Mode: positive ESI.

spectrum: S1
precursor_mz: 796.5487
60.082 6 (C3H10N+); 71.074 4; 86.097 31 (C5H12N+); 98.985 4; 104.107 2;
125.000 21 (C2H6O4P+); 184.073 100 (C5H15NO4P+); 778.538 6 (C44H77NO8P+ (loss of H2O))
$$$$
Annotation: C44H79NO9P+; most likely C44H78NO9P as [M+H]+. No structure assigned. Likely class: Glycerophospholipids. Energy setting: 27.5.

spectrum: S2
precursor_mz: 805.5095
67.055 60 (C5H7+); 79.055 48 (C6H7+); 81.071 79 (C6H9+); 91.055 34 (C7H7+); 93.071 40 (C7H9+);
95.050 44 (C6H7O+); 95.086 30 (C7H11+); 105.070 26 (C8H9+); 109.065 60 (C7H9O+); 135.081 30 (C9H11O+);
273.185 32 (C18H25O2+); 291.196 100 (C18H27O3+); 335.258 71 (C21H35O3+); 625.446 71 (C39H61O6+ (loss of C6H12O6))
$$$$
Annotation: Ion formula probably C45H73O12+. Energy setting: 27.5.

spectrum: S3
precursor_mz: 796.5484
60.082 7 (C3H10N+); 71.074 4; 86.097 32 (C5H12N+); 98.985 4; 104.107 3;
125.000 22 (C2H6O4P+); 184.073 100 (C5H15NO4P+); 796.548 6 (C44H79NO9P+ precursor)
$$$$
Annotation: C44H79NO9P+; most likely C44H78NO9P as [M+H]+. No structure assigned. Likely class: Glycerophospholipids. Energy setting: 27.5.

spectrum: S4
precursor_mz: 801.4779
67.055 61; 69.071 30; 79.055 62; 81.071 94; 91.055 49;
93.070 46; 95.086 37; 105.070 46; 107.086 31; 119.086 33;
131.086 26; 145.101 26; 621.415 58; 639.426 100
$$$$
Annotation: Neutral losses: C6H10O5 to 639.426, C6H12O6 to 621.415. Fragments with one fitting formula: 145.101 C11H13+, 131.086 C10H11+, 119.086 C9H11+, 107.086 C8H11+, 105.070 C8H9+, 95.086 C7H11+, 93.070 C7H9+, 91.055 C7H7+, 81.071 C6H9+, 79.055 C6H7+. Possible markers: 91.055 (benzyl or tropylium). Formula: undetermined. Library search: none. Energy setting: 27.5.

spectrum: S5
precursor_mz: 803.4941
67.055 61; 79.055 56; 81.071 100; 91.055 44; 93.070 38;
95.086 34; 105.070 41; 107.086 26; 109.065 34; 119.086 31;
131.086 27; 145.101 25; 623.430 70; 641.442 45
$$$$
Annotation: Neutral losses: C6H10O5 to 641.442, C6H12O6 to 623.430. Fragments with one fitting formula: 145.101 C11H13+, 131.086 C10H11+, 119.086 C9H11+, 109.065 C7H9O+, 107.086 C8H11+, 105.070 C8H9+, 95.086 C7H11+, 93.070 C7H9+, 91.055 C7H7+, 81.071 C6H9+. Possible markers: 91.055 (benzyl or tropylium). Formula: undetermined. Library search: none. Energy setting: 27.5.

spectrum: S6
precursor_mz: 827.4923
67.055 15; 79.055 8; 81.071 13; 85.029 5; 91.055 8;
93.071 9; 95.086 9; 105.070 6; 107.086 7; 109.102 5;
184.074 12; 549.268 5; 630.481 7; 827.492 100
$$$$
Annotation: Fragments with one fitting formula: 109.102 C8H13+, 107.086 C8H11+, 105.070 C8H9+, 95.086 C7H11+, 93.071 C7H9+, 91.055 C7H7+. Possible markers: 91.055 (benzyl or tropylium). Formula: undetermined. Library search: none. Energy setting: 27.5.

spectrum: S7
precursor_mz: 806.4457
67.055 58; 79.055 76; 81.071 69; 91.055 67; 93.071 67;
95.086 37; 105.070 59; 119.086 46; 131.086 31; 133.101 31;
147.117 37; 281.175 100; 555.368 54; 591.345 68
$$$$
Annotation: Fragments with one fitting formula: 147.117 C11H15+, 133.101 C10H13+, 131.086 C10H11+, 119.086 C9H11+, 105.070 C8H9+, 95.086 C7H11+, 93.071 C7H9+, 91.055 C7H7+. Possible markers: 91.055 (benzyl or tropylium). Formula: undetermined. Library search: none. Energy setting: 27.5.

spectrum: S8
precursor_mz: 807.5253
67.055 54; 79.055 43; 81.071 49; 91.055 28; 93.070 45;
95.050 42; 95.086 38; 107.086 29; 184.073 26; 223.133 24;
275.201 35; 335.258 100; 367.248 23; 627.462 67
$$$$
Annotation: Neutral losses: C6H12O6 to 627.462. Fragments with one fitting formula: 107.086 C8H11+, 95.086 C7H11+, 95.050 C6H7O+, 93.070 C7H9+, 91.055 C7H7+, 81.071 C6H9+. Possible markers: 91.055 (benzyl or tropylium). Formula: undetermined. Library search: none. Energy setting: 27.5.

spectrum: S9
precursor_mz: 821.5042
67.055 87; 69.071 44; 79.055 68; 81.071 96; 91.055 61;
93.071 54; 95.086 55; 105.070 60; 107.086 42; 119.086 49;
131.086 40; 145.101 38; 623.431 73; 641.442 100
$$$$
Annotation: Neutral losses: C6H12O6 to 641.442. Fragments with one fitting formula: 145.101 C11H13+, 131.086 C10H11+, 119.086 C9H11+, 107.086 C8H11+, 105.070 C8H9+, 95.086 C7H11+, 93.071 C7H9+, 91.055 C7H7+, 81.071 C6H9+. Possible markers: 91.055 (benzyl or tropylium). Formula: undetermined. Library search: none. Energy setting: 27.5.

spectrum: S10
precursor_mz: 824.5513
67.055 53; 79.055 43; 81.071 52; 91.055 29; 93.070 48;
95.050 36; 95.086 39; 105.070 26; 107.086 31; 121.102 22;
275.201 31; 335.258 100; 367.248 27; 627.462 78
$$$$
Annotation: Fragments with one fitting formula: 121.102 C9H13+, 107.086 C8H11+, 105.070 C8H9+, 95.086 C7H11+, 95.050 C6H7O+, 93.070 C7H9+, 91.055 C7H7+, 81.071 C6H9+, 79.055 C6H7+. Possible markers: 91.055 (benzyl or tropylium). Formula: undetermined. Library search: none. Energy setting: 27.5.

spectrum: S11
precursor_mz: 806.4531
67.055 87 (C5H7+); 79.055 81 (C6H7+); 81.034 65 (C5H5O+); 81.071 100 (C6H9+); 83.086 46 (C6H11+);
91.055 70 (C7H7+); 93.070 62 (C7H9+); 95.050 50 (C6H7O+); 119.086 43 (C9H11+); 193.122 56 (C12H17O2+);
211.133 53 (C12H19O3+); 291.195 58 (C18H27O3+); 301.165 54 (C15H25O6+); 609.364 41 (C33H53O10+ (loss of C6H15NO6))
$$$$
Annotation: Ion formula probably C39H68NO16+. Energy setting: 27.5.

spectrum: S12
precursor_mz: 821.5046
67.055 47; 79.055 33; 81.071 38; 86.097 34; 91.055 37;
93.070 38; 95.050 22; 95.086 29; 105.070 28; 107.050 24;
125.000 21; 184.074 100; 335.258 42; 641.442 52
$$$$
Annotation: Neutral losses: C6H12O6 to 641.442. Fragments with one fitting formula: 107.050 C7H7O+, 105.070 C8H9+, 95.086 C7H11+, 95.050 C6H7O+, 93.070 C7H9+, 91.055 C7H7+, 86.097 C5H12N+, 81.071 C6H9+. Possible markers: 91.055 (benzyl or tropylium). Formula: undetermined. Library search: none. Energy setting: 27.5.

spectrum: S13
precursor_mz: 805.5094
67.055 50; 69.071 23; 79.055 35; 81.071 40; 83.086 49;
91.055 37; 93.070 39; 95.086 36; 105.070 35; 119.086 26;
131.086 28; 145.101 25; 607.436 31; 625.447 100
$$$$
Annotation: Neutral losses: C6H12O6 to 625.447. Fragments with one fitting formula: 145.101 C11H13+, 131.086 C10H11+, 119.086 C9H11+, 105.070 C8H9+, 95.086 C7H11+, 93.070 C7H9+, 91.055 C7H7+, 83.086 C6H11+, 81.071 C6H9+, 79.055 C6H7+. Possible markers: 91.055 (benzyl or tropylium). Formula: undetermined. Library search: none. Energy setting: 27.5.

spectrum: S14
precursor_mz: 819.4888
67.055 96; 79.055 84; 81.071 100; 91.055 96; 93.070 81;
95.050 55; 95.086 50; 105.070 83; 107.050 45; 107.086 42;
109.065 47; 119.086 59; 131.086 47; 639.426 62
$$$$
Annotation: Neutral losses: C6H12O6 to 639.426. Fragments with one fitting formula: 131.086 C10H11+, 119.086 C9H11+, 109.065 C7H9O+, 107.086 C8H11+, 107.050 C7H7O+, 105.070 C8H9+, 95.086 C7H11+, 95.050 C6H7O+, 93.070 C7H9+, 91.055 C7H7+, 81.071 C6H9+, 79.055 C6H7+. Possible markers: 91.055 (benzyl or tropylium). Formula: undetermined. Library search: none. Energy setting: 27.5.

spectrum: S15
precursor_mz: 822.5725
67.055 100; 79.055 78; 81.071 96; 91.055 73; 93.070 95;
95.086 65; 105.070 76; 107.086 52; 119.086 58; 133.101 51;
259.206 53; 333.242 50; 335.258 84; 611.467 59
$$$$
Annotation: Fragments with one fitting formula: 133.101 C10H13+, 119.086 C9H11+, 107.086 C8H11+, 105.070 C8H9+, 95.086 C7H11+, 93.070 C7H9+, 91.055 C7H7+, 81.071 C6H9+, 79.055 C6H7+. Possible markers: 91.055 (benzyl or tropylium). Formula: undetermined. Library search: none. Energy setting: 27.5.

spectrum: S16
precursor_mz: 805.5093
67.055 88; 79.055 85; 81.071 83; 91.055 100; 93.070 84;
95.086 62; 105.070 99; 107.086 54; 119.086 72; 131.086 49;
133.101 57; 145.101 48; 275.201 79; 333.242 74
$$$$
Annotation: Fragments with one fitting formula: 145.101 C11H13+, 133.101 C10H13+, 131.086 C10H11+, 119.086 C9H11+, 107.086 C8H11+, 105.070 C8H9+, 95.086 C7H11+, 93.070 C7H9+, 91.055 C7H7+, 81.071 C6H9+, 79.055 C6H7+. Possible markers: 91.055 (benzyl or tropylium). Formula: undetermined. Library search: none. Energy setting: 27.5.

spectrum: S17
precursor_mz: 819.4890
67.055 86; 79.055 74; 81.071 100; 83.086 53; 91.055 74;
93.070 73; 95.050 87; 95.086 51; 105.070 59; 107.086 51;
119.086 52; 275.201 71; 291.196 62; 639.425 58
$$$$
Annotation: Neutral losses: C6H12O6 to 639.425. Fragments with one fitting formula: 119.086 C9H11+, 107.086 C8H11+, 105.070 C8H9+, 95.086 C7H11+, 95.050 C6H7O+, 93.070 C7H9+, 91.055 C7H7+, 83.086 C6H11+, 81.071 C6H9+, 79.055 C6H7+. Possible markers: 91.055 (benzyl or tropylium). Formula: undetermined. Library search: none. Energy setting: 27.5.

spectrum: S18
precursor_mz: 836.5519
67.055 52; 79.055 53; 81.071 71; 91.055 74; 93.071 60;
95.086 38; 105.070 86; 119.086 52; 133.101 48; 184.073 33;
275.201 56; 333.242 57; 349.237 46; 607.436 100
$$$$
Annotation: Fragments with one fitting formula: 133.101 C10H13+, 119.086 C9H11+, 105.070 C8H9+, 95.086 C7H11+, 93.071 C7H9+, 91.055 C7H7+, 81.071 C6H9+, 79.055 C6H7+. Possible markers: 91.055 (benzyl or tropylium). Formula: undetermined. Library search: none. Energy setting: 27.5.

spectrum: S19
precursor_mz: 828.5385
60.082 6 (C3H10N+); 71.074 4; 86.097 31 (C5H12N+); 98.985 3; 104.108 3;
125.000 20 (C2H6O4P+); 184.073 100 (C5H15NO4P+); 828.538 7 (C44H79NO11P+ precursor)
$$$$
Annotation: Ion formula probably C44H79NO11P+. Energy setting: 27.5.

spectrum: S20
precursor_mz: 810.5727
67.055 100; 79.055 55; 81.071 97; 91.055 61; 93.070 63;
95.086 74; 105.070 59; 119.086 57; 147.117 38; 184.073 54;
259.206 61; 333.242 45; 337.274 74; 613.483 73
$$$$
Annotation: Fragments with one fitting formula: 147.117 C11H15+, 119.086 C9H11+, 105.070 C8H9+, 95.086 C7H11+, 93.070 C7H9+, 91.055 C7H7+, 81.071 C6H9+. Possible markers: 91.055 (benzyl or tropylium). Formula: undetermined. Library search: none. Energy setting: 27.5.

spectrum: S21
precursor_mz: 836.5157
67.055 49 (C5H7+); 79.055 45 (C6H7+); 81.071 66 (C6H9+); 91.055 64 (C7H7+); 93.070 48 (C7H9+);
95.086 35 (C7H11+); 105.070 73 (C8H9+); 119.086 35 (C9H11+); 133.101 60 (C10H13+); 253.144 44 (C14H21O4+);
275.201 77 (C18H27O2+); 349.238 39 (C21H33O4+); 365.232 32 (C21H33O5+); 639.425 100 (C39H59O7+ (loss of C6H15NO6))
$$$$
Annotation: C45H74NO13+; most likely C45H70O13 as [M+NH4]+. No structure assigned. Energy setting: 27.5.

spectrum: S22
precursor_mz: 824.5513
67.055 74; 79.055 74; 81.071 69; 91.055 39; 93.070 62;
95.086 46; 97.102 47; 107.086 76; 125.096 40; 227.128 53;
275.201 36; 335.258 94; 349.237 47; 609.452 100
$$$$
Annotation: Fragments with one fitting formula: 125.096 C8H13O+, 107.086 C8H11+, 97.102 C7H13+, 95.086 C7H11+, 93.070 C7H9+, 91.055 C7H7+, 81.071 C6H9+. Possible markers: 91.055 (benzyl or tropylium). Formula: undetermined. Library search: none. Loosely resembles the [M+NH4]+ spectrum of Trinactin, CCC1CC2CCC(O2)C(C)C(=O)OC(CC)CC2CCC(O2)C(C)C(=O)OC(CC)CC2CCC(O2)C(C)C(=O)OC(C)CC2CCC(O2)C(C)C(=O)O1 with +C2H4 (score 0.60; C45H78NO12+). Energy setting: 27.5.

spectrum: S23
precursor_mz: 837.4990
67.055 24 (C5H7+); 79.055 43 (C6H7+); 81.071 100 (C6H9+); 91.055 24 (C7H7+); 93.070 24 (C7H9+);
95.050 25 (C6H7O+); 105.070 22 (C8H9+); 109.065 54 (C7H9O+); 119.086 27 (C9H11+); 273.185 25 (C18H25O2+);
275.201 24 (C18H27O2+); 291.195 83 (C18H27O3+); 365.232 20 (C21H33O5+); 639.426 24 (C39H59O7+ (loss of C6H14O7))
$$$$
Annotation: Ion formula probably C45H73O14+. Energy setting: 27.5.

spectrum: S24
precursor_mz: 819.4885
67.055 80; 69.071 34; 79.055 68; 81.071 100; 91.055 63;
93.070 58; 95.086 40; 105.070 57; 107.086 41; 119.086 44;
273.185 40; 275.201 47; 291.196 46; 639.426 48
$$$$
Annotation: Neutral losses: C6H12O6 to 639.426. Fragments with one fitting formula: 119.086 C9H11+, 107.086 C8H11+, 105.070 C8H9+, 95.086 C7H11+, 93.070 C7H9+, 91.055 C7H7+, 81.071 C6H9+. Possible markers: 91.055 (benzyl or tropylium). Formula: undetermined. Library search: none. Energy setting: 27.5.

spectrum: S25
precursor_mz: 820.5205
67.055 19 (C5H7+); 69.071 19 (C5H9+); 79.055 16 (C6H7+); 81.071 30 (C6H9+); 91.055 30 (C7H7+);
93.071 19 (C7H9+); 95.086 18 (C7H11+); 97.065 33 (C6H9O+); 105.070 42 (C8H9+); 119.086 24 (C9H11+);
133.101 23 (C10H13+); 275.201 58 (C18H27O2+); 349.238 40 (C21H33O4+); 623.431 100 (C39H59O6+ (loss of C6H15NO6))
$$$$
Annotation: [M+NH4]+ of C45H70O12; a weak lead is arabidopside B, CCC=CCC1C(=O)C=CC1CCCCCCCC(=O)OCC(COC1OC(CO)C(O)C(O)C1O)OC(=O)CCCCCCCC1C=CC(=O)C1CC=CCC or something close to it. Energy setting: 27.5.
Chance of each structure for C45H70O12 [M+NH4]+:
arabidopside B, CCC=CCC1C(=O)C=CC1CCCCCCCC(=O)OCC(COC1OC(CO)C(O)C(O)C1O)OC(=O)CCCCCCCC1C=CC(=O)C1CC=CCC: 0.43
other: 0.57

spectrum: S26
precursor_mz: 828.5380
60.082 7 (C3H10N+); 71.074 4; 86.097 33 (C5H12N+); 98.985 4; 104.107 3;
125.000 22 (C2H6O4P+); 184.073 100 (C5H15NO4P+); 828.538 6 (C44H79NO11P+ precursor)
$$$$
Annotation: Ion formula probably C44H79NO11P+. Likely class: Glycerophospholipids. Energy setting: 27.5.

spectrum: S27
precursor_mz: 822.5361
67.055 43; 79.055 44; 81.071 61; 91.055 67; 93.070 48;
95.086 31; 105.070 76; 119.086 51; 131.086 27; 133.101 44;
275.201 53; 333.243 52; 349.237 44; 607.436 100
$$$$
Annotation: Fragments with one fitting formula: 133.101 C10H13+, 131.086 C10H11+, 119.086 C9H11+, 105.070 C8H9+, 95.086 C7H11+, 93.070 C7H9+, 91.055 C7H7+, 81.071 C6H9+, 79.055 C6H7+. Possible markers: 91.055 (benzyl or tropylium). Formula: undetermined. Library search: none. Energy setting: 27.5.

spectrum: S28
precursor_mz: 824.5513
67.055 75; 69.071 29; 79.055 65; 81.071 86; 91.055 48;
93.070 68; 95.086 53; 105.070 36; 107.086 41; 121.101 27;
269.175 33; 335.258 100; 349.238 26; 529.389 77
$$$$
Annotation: Fragments with one fitting formula: 121.101 C9H13+, 107.086 C8H11+, 105.070 C8H9+, 95.086 C7H11+, 93.070 C7H9+, 91.055 C7H7+, 81.071 C6H9+, 79.055 C6H7+. Possible markers: 91.055 (benzyl or tropylium). Formula: undetermined. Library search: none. Energy setting: 27.5.

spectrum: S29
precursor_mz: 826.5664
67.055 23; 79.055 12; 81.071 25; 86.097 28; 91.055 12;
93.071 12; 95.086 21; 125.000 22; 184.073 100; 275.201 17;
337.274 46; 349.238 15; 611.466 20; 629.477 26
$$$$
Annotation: Fragments with one fitting formula: 95.086 C7H11+, 93.071 C7H9+, 91.055 C7H7+, 86.097 C5H12N+, 81.071 C6H9+, 79.055 C6H7+. Formula: undetermined. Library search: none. Energy setting: 27.5.

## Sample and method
Study organism: Begonia cucullata
Acquired on: Q Exactive
Dataset: Reference metabolome of Begonia cucullata, several tissues, redundant spectra removed
